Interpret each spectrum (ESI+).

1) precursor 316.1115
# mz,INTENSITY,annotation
74.0966,11,C4H12N+
86.0966,14,C5H12N+
95.0492,8,C6H7O+
99.0441,12,C5H7O2+
107.0856,8,C8H11+
109.0650,7,C7H9O+
127.0754,7,C7H11O2+
136.0761,14,C8H10NO+ (piece *Cc1[nH]cc(C)c(=O)c1C)
137.0838,20,C8H11NO+•
137.0963,8,C9H13O+
149.0711,83,C8H9N2O+ (piece *c1nc2ccc(OC)cc2[nH]1)
150.0743,8,
154.0866,34,C8H12NO2+
159.0919,14,C10H11N2+
168.0479,100,C8H10NOS+ (piece *SCc1[nH]cc(C)c(=O)c1C)
183.1021,7,
247.1328,8,
263.1284,7,
265.1436,12,
283.1317,26,C16H17N3O2+•
283.1541,12,
316.1115,98,C16H18N3O2S+ precursor
Annotation: [M+H]+ of C16H17N3O2S, probably Omeprazole 4-desmethylthioether, COc1ccc2nc(SCc3[nH]cc(C)c(=O)c3C)[nH]c2c1. Observed at 161 s.
Ranked candidates for C16H17N3O2S [M+H]+: 87% Omeprazole 4-desmethylthioether, COc1ccc2nc(SCc3[nH]cc(C)c(=O)c3C)[nH]c2c1 | 13% other

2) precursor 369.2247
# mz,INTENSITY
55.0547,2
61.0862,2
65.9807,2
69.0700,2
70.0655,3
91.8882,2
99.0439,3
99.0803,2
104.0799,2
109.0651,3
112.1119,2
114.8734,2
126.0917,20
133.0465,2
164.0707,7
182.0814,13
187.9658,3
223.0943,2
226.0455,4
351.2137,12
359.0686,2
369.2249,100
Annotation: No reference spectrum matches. Formula: undetermined. Neutral losses: H2O to 351.2137. Low-mass fragments fit 126.0917 C7H12NO+, 112.1119 C7H14N+, 109.0651 C7H9O+, 99.0803 C6H11O+, 99.0439 C5H7O2+, 70.0655 C4H8N+, 69.0700 C5H9+, 55.0547 C4H7+. Observed at 163 s.

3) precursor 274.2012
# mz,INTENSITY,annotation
71.0495,10,C4H7O+
95.0491,19,C6H7O+
95.0857,12,C7H11+
97.0649,11,C6H9O+
97.1011,8,C7H13+
99.0441,100,C5H7O2+
107.0856,46,C8H11+
109.0649,7,C7H9O+
109.1014,8,C8H13+
123.0807,7,C8H11O+
125.0963,98,C8H13O+
143.1070,35,C8H15O2+
153.0910,10,
163.1116,7,C11H15O+
181.0861,18,
199.0974,7,
211.1330,7,C12H19O3+ (C2H9NO lost)
221.1173,11,
223.1334,9,
239.1279,24,
241.1434,32,
274.2018,28,C14H28NO4+ precursor
Annotation: Likely formula C14H24O4 ([M+NH4]+, ion C14H28NO4+). Observed at 163 s.

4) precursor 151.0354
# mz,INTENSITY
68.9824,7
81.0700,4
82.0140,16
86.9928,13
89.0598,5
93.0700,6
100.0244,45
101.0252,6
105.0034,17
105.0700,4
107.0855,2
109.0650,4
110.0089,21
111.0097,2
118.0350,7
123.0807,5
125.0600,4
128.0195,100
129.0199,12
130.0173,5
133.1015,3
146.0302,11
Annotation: Likely magnesium adduct ion: MgC5H7N2O2+. Observed at 164 s.

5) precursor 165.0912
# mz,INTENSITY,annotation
84.9598,74,
95.0492,2,
95.0856,6,C7H11+ (C3H2O2 lost)
102.9704,12,
107.0856,2,
109.0650,3,
120.0810,7,
120.9809,2,
123.0806,100,C8H11O+ (C2H2O lost)
124.0837,9,
125.9865,3,
142.9783,2,
143.9971,4,
147.0809,2,
165.0909,3,C10H13O2+ precursor
Annotation: Likely formula C10H12O2 ([M+H]+, ion C10H13O2+). Observed at 166 s.

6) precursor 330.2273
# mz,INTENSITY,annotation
71.0494,16,C4H7O+
83.0493,18,C5H7O+
99.0441,23,C5H7O2+
105.0336,100,C7H5O+
107.0856,17,C8H11+
109.0650,18,C7H9O+
125.0601,18,C7H9O2+
127.0756,69,C7H11O2+
149.0598,59,C9H9O2+
151.0756,21,C9H11O2+
151.1117,12,C10H15O+
167.1070,28,C10H15O2+
180.1023,39,C10H14NO2+
189.1277,22,
191.1068,17,
209.1173,55,
231.1384,20,C15H19O2+ (C2H13NO3 lost)
249.1488,34,C15H21O3+ (C2H11NO2 lost)
267.1594,43,C15H23O4+ (C2H9NO lost)
277.1801,15,C17H25O3+ (2 H2O + NH3 lost)
295.1546,13,
297.1701,14,
Annotation: Tentative composition C17H32NO5+. Observed at 167 s.
Ranked candidates for C17H28O5 [M+NH4]+: 10% Arteether, CCOC1OC2OC3(C)CCC4C(C)CCC(C1C)C24OO3 | 3% CCOC1OC(OC(C)=O)C23OCCC2C(C)CCC3C1C | 87% other

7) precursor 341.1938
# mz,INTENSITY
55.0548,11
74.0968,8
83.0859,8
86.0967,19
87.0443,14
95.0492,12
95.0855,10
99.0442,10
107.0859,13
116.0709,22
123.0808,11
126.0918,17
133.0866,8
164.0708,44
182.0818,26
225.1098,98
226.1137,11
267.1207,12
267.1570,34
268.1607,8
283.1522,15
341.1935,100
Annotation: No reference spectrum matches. Formula: undetermined. Low-mass fragments fit 133.0866 C6H13O3+, 126.0918 C7H12NO+, 123.0808 C8H11O+, 116.0709 C5H10NO2+, 107.0859 C8H11+, 99.0442 C5H7O2+, 95.0855 C7H11+, 95.0492 C6H7O+, 87.0443 C4H7O2+, 86.0967 C5H12N+, 83.0859 C6H11+, 74.0968 C4H12N+, 55.0548 C4H7+. Observed at 167 s.

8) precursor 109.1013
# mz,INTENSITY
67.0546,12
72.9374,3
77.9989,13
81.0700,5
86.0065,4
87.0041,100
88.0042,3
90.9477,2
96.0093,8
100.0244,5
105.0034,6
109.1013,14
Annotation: Ion formula C8H13+; adduct and structure open. This scan alone may not settle the call. Some main peaks are unassigned, so the spectrum may be mixed. Observed at 169 s.

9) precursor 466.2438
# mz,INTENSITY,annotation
86.0966,2,
89.0598,3,
93.0701,2,
121.0651,6,C8H9O+
157.0858,3,
193.1223,3,
199.1123,3,
207.1381,2,
217.1224,12,C14H17O2+
235.1330,16,C14H19O3+
249.1122,100,C14H17O4+
250.1157,13,
253.1436,21,C14H21O4+
271.1539,3,
289.1649,3,
443.9584,2,
Annotation: Tentative composition C24H36NO8+. Observed at 170 s.

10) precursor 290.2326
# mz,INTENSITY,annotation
71.0494,5,C4H7O+
85.0649,6,C5H9O+
99.0441,5,C5H7O2+
99.0805,3,
109.1013,53,C8H13+
110.1046,5,
121.1013,3,
123.0806,10,C8H11O+
125.0964,3,
127.0756,3,
127.1120,62,C8H15O+
128.1153,6,
133.1014,6,C10H13+
149.1326,6,C11H17+
151.1119,13,C10H15O+
167.1432,5,
173.1327,5,C13H17+
191.1434,11,C13H19O+ (C2H13NO3 lost)
209.1538,51,C13H21O2+ (C2H11NO2 lost)
210.1572,9,
227.1642,100,C13H23O3+ (C2H9NO lost)
228.1676,17,
Annotation: Likely formula C15H28O4 ([M+NH4]+, ion C15H32NO4+). Observed at 172 s.

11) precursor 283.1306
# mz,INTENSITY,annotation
85.0649,13,C5H9O+
95.0855,15,C7H11+
97.0649,27,C6H9O+
99.0441,32,C5H7O2+
101.0597,16,C5H9O2+
107.0856,19,C8H11+
109.0650,23,C7H9O+
115.0754,19,C6H11O2+
119.0857,23,C9H11+
121.1013,19,C9H13+
123.0421,14,
123.0808,14,C8H11O+
125.0599,13,C7H9O2+
137.0601,15,C8H9O2+
145.1015,14,C11H13+
159.1168,30,C12H15+
163.1118,21,C11H15O+
203.1431,33,
223.1326,14,
247.1334,13,
265.1423,34,
283.1306,100,C13H24KO4+ precursor
Annotation: Likely formula C13H24O4 ([M+K]+, ion C13H24KO4+). Another ion of the same compound would help confirm this. Observed at 172 s.

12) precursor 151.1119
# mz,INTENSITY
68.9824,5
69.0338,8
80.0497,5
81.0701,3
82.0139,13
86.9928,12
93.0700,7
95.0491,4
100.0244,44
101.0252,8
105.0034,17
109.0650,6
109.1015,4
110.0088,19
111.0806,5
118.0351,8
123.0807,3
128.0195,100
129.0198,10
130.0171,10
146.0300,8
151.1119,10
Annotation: Ion formula C10H15O+; adduct and structure open. Some main peaks are unassigned, so the spectrum may be mixed. Observed at 172 s.

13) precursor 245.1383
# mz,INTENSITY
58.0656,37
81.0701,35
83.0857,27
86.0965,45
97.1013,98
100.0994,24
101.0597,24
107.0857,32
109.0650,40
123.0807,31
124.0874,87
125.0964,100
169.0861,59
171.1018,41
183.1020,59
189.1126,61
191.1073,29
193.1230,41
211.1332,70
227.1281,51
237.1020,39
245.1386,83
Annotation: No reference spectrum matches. Formula: undetermined. Neutral losses: H2O to 227.1281, 3 H2O to 191.1073, C6H10O5 to 83.0857. Low-mass fragments fit 171.1018 C9H15O3+, 125.0964 C8H13O+, 124.0874 C6H10N3+, 123.0807 C8H11O+, 109.0650 C7H9O+, 107.0857 C8H11+, 101.0597 C5H9O2+, 97.1013 C7H13+, 86.0965 C5H12N+, 83.0857 C6H11+, 81.0701 C6H9+, 58.0656 C3H8N+. Observed at 173 s.

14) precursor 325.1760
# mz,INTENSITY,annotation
83.0857,3,
126.0915,5,C7H12NO+
136.0761,11,C8H10NO+
137.0602,2,
164.0707,100,C9H10NO2+
165.0741,10,
182.0816,51,C9H12NO3+
183.0849,6,
Annotation: Tentative composition C16H25N2O5+. Another ion of the same compound would help confirm this. Observed at 174 s.

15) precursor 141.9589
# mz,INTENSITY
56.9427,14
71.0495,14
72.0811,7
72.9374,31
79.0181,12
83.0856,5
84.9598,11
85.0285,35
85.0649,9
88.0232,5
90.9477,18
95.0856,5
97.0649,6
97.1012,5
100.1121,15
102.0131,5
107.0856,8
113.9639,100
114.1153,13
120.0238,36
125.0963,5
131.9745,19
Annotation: Reads as inorganic or metal-containing ion. Observed at 174 s.

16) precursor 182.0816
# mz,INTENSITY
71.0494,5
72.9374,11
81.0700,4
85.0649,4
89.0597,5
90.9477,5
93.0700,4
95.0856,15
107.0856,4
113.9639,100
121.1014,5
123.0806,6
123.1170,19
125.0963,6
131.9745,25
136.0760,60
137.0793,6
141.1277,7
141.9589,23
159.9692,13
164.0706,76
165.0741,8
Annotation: Likely formula C9H11NO3 ([M+H]+, ion C9H12NO3+). Some main peaks are unassigned, so the spectrum may be mixed. Observed at 175 s.

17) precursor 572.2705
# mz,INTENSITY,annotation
107.0492,4,
131.0495,6,C9H7O+
137.0601,2,
147.0442,2,
151.0756,3,
161.0597,8,C10H9O2+
163.0754,17,C10H11O2+
167.0704,100,C9H11O3+
168.0737,10,
173.0600,2,
177.0913,2,
179.0705,3,
181.0862,9,C10H13O3+
187.0759,3,
193.0863,22,C11H13O3+
233.1173,4,
237.1119,4,
323.1283,3,
355.1537,8,
356.1566,2,
387.1801,5,
405.1906,9,C22H29O7+
Annotation: [M+NH4]+ of C27H38O12; a weak lead is Ssioriside, COc1cc(CC(CO)C(COC2OCC(O)C(O)C2O)Cc2cc(OC)c(O)c(OC)c2)cc(OC)c1O or something close to it. Observed at 175 s.
Ranked candidates for C27H38O12 [M+NH4]+: 69% Ssioriside, COc1cc(CC(CO)C(COC2OCC(O)C(O)C2O)Cc2cc(OC)c(O)c(OC)c2)cc(OC)c1O | 31% other

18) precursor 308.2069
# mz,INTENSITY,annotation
55.0548,25,C4H7+
71.0859,53,C5H11+
83.0857,51,C6H11+
93.0699,13,C7H9+
95.0493,18,C6H7O+
95.0856,26,C7H11+
96.0444,34,C5H6NO+
99.0442,25,C5H7O2+
99.0806,23,C6H11O+
107.0859,12,C8H11+
109.0650,15,C7H9O+
113.0964,15,C7H13O+
121.1011,14,C9H13+
123.0806,14,C8H11O+
126.0917,100,C7H12NO+
133.1018,12,C10H13+
139.0504,48,
153.0409,50,
164.0705,24,C9H10NO2+
166.0865,23,C9H12NO2+
291.1340,21,
291.1706,56,
Annotation: Tentative composition C14H30NO6+. This scan alone may not settle the call. Observed at 177 s.

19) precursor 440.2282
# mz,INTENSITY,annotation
107.0492,4,C7H7O+
131.0495,5,C9H7O+
133.0650,3,
137.0601,2,
147.0442,2,
151.0755,5,C9H11O2+
161.0597,7,C10H9O2+
163.0755,17,C10H11O2+
167.0704,100,C9H11O3+
168.0738,10,
177.0910,3,
179.0704,3,
181.0861,6,C10H13O3+
187.0756,3,
193.0864,21,C11H13O3+
194.0899,3,
201.0913,2,
233.1169,3,
237.1122,2,
323.1278,2,
355.1544,5,C21H23O5+ (CH11NO3 lost)
405.1909,4,C22H29O7+ (H2O + NH3 lost)
Annotation: Tentatively 5,5'-Dimethoxysecoisolariciresinol, COc1cc(CC(CO)C(CO)Cc2cc(OC)c(O)c(OC)c2)cc(OC)c1O (C22H30O8, [M+NH4]+). Observed at 180 s.
Ranked candidates for C22H30O8 [M+NH4]+: 53% 5,5'-Dimethoxysecoisolariciresinol, COc1cc(CC(CO)C(CO)Cc2cc(OC)c(O)c(OC)c2)cc(OC)c1O | 47% other

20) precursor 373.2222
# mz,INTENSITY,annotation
69.0702,8,C5H9+
83.0492,8,C5H7O+
93.0699,6,C7H9+
95.0856,18,C7H11+
107.0857,12,C8H11+
109.0650,8,C7H9O+
109.1013,71,C8H13+
110.1047,6,
119.0857,36,C9H11+
121.1013,13,C9H13+
123.0806,13,C8H11O+
133.1015,22,C10H13+
135.1171,100,C10H15+
136.1205,12,
137.0962,13,C9H13O+
149.1329,6,C11H17+
151.1484,10,C11H19+
175.1483,55,C13H19+
176.1516,10,
193.1591,61,C13H21O+
194.1623,11,
211.1695,39,C13H23O2+
Annotation: Likely formula C19H32O7 ([M+H]+, ion C19H33O7+). Observed at 180 s.
Ranked candidates for C19H32O7 [M+H]+: 12% CC1=CC(=O)CC(C)(C)C1CCC(C)OC1OC(CO)C(O)C(O)C1O | 88% other

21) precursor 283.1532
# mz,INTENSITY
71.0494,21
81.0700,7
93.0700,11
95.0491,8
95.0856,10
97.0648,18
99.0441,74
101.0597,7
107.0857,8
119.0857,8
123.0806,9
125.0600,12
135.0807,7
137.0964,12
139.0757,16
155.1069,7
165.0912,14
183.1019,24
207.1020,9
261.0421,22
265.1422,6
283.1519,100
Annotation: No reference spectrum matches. Formula: undetermined. Neutral losses: C6H10O4 to 137.0964. Low-mass fragments fit 155.1069 C9H15O2+, 139.0757 C8H11O2+, 137.0964 C9H13O+, 135.0807 C9H11O+, 125.0600 C7H9O2+, 123.0806 C8H11O+, 119.0857 C9H11+, 107.0857 C8H11+, 101.0597 C5H9O2+, 99.0441 C5H7O2+, 97.0648 C6H9O+, 95.0856 C7H11+, 95.0491 C6H7O+, 93.0700 C7H9+, 81.0700 C6H9+, 71.0494 C4H7O+. Observed at 181 s.

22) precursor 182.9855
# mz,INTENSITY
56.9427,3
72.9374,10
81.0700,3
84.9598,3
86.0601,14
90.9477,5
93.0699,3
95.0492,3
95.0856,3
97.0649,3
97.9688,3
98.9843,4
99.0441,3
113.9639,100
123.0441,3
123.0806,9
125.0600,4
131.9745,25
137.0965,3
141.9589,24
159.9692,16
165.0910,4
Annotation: Reads as inorganic or metal-containing ion. Observed at 181 s.

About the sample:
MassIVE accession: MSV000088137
